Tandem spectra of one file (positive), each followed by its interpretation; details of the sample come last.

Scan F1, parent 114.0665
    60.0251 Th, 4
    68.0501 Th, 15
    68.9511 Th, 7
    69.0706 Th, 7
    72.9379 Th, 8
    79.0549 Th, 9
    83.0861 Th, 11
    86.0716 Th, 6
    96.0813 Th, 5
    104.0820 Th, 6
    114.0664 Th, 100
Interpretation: Ion formula C4H8N3O+; adduct and structure open. A better scan would help confirm this. tR 8.7 min.

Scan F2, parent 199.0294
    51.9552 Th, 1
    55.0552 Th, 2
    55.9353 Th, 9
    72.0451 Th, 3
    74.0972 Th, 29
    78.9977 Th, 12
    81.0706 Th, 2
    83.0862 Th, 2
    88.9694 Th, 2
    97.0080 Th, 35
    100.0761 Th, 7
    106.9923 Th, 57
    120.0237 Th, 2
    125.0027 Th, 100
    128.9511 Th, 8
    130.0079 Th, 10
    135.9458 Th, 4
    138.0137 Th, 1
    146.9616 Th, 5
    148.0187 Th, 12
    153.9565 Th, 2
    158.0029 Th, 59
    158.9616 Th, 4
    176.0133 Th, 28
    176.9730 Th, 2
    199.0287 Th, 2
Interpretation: No formula scored well. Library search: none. tR 8.7 min.

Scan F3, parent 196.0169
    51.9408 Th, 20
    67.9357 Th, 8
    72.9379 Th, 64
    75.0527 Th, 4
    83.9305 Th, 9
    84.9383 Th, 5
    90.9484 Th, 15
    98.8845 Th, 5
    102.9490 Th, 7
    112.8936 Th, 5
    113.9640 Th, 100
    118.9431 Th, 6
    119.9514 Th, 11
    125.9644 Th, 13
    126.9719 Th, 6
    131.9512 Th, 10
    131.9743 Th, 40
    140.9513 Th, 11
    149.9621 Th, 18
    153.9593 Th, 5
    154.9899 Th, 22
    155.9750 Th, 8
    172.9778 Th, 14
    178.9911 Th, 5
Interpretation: Reads as inorganic or metal-containing ion. tR 8.8 min.

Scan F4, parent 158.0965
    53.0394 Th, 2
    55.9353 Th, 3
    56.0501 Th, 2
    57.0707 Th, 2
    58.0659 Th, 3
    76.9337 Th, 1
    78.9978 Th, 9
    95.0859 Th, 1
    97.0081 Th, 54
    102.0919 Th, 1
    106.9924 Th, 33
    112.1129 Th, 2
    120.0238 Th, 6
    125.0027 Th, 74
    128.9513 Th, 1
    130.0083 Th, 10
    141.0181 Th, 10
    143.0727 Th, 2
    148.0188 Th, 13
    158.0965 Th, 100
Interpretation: Ion formula probably C11H12N+. This spectrum alone may not be enough to confirm it. Some main peaks are unassigned, so the spectrum may be mixed. tR 8.8 min.

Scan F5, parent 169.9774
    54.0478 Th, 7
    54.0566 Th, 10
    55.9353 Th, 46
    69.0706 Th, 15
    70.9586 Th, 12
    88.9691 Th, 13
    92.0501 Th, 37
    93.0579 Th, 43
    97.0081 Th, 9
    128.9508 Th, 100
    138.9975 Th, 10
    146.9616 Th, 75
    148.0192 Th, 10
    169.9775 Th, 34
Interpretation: Reads as inorganic or metal-containing ion. tR 8.7 min.

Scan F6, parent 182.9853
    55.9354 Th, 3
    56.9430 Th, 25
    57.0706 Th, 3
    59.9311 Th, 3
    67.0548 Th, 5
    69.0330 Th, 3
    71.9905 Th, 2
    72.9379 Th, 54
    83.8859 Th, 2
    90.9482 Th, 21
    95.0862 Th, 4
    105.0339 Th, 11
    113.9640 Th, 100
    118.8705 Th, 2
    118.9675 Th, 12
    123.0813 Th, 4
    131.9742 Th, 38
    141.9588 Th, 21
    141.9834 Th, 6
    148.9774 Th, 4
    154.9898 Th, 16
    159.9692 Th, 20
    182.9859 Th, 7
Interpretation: Reads as inorganic or metal-containing ion. tR 8.8 min.

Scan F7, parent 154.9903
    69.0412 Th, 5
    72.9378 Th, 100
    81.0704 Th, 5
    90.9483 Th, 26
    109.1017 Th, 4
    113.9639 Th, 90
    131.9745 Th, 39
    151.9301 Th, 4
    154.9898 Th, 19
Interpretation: Reads as inorganic or metal-containing ion. tR 8.8 min.

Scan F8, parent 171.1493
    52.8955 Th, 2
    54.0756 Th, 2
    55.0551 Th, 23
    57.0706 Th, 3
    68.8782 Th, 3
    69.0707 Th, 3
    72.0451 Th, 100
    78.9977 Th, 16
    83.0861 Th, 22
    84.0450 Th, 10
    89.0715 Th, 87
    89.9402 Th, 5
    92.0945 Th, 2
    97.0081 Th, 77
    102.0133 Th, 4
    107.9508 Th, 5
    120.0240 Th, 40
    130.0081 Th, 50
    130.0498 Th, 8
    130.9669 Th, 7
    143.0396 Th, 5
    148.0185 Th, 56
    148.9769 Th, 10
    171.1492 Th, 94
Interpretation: C9H19N2O+; most likely C9H18N2O as [M+H]+. No structure assigned. tR 8.7 min.

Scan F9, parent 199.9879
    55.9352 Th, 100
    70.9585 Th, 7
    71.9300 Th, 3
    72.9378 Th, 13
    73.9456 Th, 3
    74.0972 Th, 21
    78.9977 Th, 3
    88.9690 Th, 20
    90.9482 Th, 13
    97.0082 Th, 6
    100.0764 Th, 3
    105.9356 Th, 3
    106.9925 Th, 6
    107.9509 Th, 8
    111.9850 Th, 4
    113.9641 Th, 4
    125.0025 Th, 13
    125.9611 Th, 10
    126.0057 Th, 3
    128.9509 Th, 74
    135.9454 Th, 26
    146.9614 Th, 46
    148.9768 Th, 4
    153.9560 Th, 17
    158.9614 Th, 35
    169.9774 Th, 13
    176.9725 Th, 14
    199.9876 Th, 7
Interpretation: Reads as inorganic or metal-containing ion. tR 8.7 min.

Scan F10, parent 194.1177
    58.0660 Th, 52 [C3H8N+]
    93.0367 Th, 5
    107.0496 Th, 9 [C7H7O+]
    108.9614 Th, 7
    109.9594 Th, 9
    135.0442 Th, 88 [C8H7O2+]
    141.9706 Th, 9
    149.0595 Th, 10 [C9H9O2+]
    194.1176 Th, 100 [precursor]
Interpretation: Tentatively (4-carboxyphenyl)methyl-trimethylazanium, C[N+](C)(C)Cc1ccc(C(=O)O)cc1 (C11H16NO2, [M]+). tR 8.7 min.
Ranked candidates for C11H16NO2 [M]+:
  (4-carboxyphenyl)methyl-trimethylazanium, C[N+](C)(C)Cc1ccc(C(=O)O)cc1 (56%)
  (3-carboxyphenyl)methyl-trimethylazanium, C[N+](C)(C)Cc1cccc(C(=O)O)c1 (6%)
  not listed (38%)

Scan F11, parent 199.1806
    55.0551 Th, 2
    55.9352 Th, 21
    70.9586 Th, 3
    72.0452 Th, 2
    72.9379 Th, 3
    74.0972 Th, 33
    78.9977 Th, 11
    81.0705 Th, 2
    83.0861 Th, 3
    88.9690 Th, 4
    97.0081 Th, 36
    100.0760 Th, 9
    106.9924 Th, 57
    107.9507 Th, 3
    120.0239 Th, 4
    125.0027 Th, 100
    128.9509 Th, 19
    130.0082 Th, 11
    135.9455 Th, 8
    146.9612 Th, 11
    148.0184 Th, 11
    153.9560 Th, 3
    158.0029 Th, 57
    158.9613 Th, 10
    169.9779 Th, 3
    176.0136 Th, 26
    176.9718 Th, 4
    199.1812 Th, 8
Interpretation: Ion formula probably C11H23N2O+. Some main peaks are unassigned, so the spectrum may be mixed. tR 8.7 min.

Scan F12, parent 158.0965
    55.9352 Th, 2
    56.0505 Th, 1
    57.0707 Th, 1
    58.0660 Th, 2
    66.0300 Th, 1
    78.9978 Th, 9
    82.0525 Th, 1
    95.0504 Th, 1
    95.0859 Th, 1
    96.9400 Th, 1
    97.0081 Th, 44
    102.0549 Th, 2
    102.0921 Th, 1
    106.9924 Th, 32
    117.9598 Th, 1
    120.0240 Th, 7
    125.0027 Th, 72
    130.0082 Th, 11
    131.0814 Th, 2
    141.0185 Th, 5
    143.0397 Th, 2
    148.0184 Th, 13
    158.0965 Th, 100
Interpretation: Ion formula probably C11H12N+. Possibly formed in the source. Some main peaks are unassigned, so the spectrum may be mixed. tR 8.7 min.

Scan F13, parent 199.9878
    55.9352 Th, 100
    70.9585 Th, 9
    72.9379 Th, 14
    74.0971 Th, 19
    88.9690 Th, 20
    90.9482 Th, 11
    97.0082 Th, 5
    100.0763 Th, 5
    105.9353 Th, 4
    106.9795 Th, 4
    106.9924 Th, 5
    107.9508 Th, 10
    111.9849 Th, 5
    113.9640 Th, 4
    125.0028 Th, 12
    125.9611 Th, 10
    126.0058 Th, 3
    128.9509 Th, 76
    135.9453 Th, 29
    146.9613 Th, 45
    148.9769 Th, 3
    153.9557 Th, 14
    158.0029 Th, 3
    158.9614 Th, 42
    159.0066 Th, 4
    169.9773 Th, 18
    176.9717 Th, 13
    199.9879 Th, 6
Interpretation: Reads as inorganic or metal-containing ion. tR 8.8 min.

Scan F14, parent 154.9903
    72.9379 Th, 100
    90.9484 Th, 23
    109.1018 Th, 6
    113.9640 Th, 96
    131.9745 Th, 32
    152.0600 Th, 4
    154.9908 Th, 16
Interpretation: Reads as inorganic or metal-containing ion. tR 8.7 min.

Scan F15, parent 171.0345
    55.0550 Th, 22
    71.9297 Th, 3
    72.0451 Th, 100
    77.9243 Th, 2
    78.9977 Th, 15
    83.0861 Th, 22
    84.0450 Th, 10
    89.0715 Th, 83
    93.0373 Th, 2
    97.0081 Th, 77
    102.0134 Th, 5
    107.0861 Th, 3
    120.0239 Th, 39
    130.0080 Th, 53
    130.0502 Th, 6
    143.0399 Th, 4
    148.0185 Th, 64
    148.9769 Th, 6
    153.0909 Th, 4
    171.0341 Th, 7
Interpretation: No formula scored well. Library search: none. tR 8.7 min.

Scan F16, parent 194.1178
    57.0708 Th, 5 [C4H9+]
    57.9594 Th, 3
    58.0659 Th, 44 [C3H8N+]
    67.0284 Th, 3
    107.0495 Th, 7 [C7H7O+]
    109.9591 Th, 8
    135.0443 Th, 66 [C8H7O2+]
    141.9704 Th, 7
    149.0598 Th, 6 [C9H9O2+]
    153.8097 Th, 4
    153.8211 Th, 4
    170.9732 Th, 9
    174.2097 Th, 4
    194.1175 Th, 100 [precursor]
Interpretation: Tentatively (4-carboxyphenyl)methyl-trimethylazanium, C[N+](C)(C)Cc1ccc(C(=O)O)cc1 (C11H16NO2, [M]+). tR 8.8 min.
Ranked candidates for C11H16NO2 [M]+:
  (4-carboxyphenyl)methyl-trimethylazanium, C[N+](C)(C)Cc1ccc(C(=O)O)cc1 (55%)
  (3-carboxyphenyl)methyl-trimethylazanium, C[N+](C)(C)Cc1cccc(C(=O)O)c1 (6%)
  not listed (39%)

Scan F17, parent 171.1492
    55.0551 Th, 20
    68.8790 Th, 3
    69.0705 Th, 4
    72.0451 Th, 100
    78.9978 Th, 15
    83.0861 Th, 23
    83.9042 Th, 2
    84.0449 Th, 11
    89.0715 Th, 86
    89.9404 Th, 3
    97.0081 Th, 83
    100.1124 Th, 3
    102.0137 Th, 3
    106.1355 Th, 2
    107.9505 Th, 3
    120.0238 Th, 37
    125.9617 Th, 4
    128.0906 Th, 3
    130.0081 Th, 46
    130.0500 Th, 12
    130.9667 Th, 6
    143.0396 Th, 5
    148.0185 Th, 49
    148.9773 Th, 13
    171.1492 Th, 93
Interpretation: C9H19N2O+; most likely C9H18N2O as [M+H]+. No structure assigned. tR 8.8 min.

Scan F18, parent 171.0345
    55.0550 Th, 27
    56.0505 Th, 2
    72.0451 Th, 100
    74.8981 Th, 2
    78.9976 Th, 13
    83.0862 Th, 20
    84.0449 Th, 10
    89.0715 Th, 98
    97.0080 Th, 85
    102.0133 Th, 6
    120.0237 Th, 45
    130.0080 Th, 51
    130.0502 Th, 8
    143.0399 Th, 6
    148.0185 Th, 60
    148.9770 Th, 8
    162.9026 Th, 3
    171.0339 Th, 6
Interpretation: No formula scored well. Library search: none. tR 8.8 min.

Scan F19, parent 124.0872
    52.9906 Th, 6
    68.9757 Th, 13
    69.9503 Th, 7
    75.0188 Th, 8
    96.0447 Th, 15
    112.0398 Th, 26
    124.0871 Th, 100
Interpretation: Ion formula probably C6H10N3+. A better scan would help confirm this. tR 8.8 min.

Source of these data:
Organism or sample type: Mus musculus
Mass spectrometer: Q Exactive
Preparation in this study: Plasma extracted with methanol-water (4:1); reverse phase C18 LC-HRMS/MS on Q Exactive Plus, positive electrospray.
This injection: strain: C57Bl/6j; treatment: prebiotic; health: healthy; material: blood plasma; extract: methanol-water (4:1); method: C18 positive, Q Exactive Plus
Title: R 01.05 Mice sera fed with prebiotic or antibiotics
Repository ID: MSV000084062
